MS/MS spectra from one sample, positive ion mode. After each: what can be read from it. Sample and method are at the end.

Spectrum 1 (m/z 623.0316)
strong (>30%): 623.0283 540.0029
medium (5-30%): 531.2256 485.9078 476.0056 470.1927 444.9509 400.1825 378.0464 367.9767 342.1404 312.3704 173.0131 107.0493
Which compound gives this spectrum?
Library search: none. Formula: undetermined. Low-mass fragments fit 107.0493 C7H7O+. RT = 3.7 min

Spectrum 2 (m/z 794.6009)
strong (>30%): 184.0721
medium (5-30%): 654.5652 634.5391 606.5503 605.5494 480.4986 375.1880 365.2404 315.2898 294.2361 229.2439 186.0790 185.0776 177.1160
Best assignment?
Best ion formula, uncertain: C46H85NO7P+. A better scan would help confirm this. Estimated probability 0.77. RT = 7.2 min

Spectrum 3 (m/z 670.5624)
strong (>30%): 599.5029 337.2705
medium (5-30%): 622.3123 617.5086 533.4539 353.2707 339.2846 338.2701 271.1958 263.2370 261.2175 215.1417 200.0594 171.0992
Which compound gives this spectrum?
Best ion formula, uncertain: C39H76NO7+. A better scan would help confirm this. RT = 8.9 min

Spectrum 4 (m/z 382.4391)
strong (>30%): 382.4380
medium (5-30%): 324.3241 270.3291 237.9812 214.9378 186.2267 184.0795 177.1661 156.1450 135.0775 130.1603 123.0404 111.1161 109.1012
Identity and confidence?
Best ion formula, uncertain: C26H56N+. A better scan would help confirm this. RT = 9.1 min

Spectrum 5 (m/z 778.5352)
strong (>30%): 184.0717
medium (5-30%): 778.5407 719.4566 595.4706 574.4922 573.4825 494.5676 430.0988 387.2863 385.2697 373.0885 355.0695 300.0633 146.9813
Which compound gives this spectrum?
Assigned ions: 494.5676 C34H72N+, 387.2863 C25H39O3+, 385.2697 C18H42O6P+. Probably PC 36:6, C44H76NO8P, as [M+H]+. Estimated probability 0.74. RT = 9.8 min

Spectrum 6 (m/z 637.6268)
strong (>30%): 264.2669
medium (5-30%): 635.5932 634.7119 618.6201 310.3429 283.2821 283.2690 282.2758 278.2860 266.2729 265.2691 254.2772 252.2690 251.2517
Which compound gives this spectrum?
Fragment formulas: 264.2669 C18H34N+, 252.2690 C17H34N+. Probably Cer 40:2;O2, C40H77NO3, as [M+NH4]+. Estimated probability 0.74. RT = 11.7 min

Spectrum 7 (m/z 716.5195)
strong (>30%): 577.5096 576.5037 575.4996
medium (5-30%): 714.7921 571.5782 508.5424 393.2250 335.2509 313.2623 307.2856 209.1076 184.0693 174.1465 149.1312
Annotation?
Assigned ions: 575.4996 C37H67O4+, 508.5424 C34H70NO+. Best ion formula, uncertain: C39H75NO8P+. Estimated probability 0.59. RT = 12.3 min

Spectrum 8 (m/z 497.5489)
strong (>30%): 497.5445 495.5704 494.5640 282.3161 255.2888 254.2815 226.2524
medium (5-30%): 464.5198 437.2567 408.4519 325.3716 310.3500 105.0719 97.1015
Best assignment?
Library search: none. Formula: undetermined. Low-mass fragments fit 97.1015 C7H13+. RT = 12.5 min

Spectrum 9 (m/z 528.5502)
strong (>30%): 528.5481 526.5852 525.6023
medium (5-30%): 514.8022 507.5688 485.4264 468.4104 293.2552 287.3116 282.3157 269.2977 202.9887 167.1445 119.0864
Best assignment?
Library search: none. Formula: undetermined. Low-mass fragments fit 119.0864 C9H11+. RT = 12.8 min

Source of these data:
Source given for the study: Pseudomonas aeruginosa group
Instrument: maXis
Study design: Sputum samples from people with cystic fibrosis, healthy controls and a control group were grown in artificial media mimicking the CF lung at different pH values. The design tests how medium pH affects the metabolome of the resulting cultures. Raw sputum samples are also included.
Sample: setting: pH 5; material: sputum culture in artificial CF medium
Dataset: WinCF pH Experiments
Accession: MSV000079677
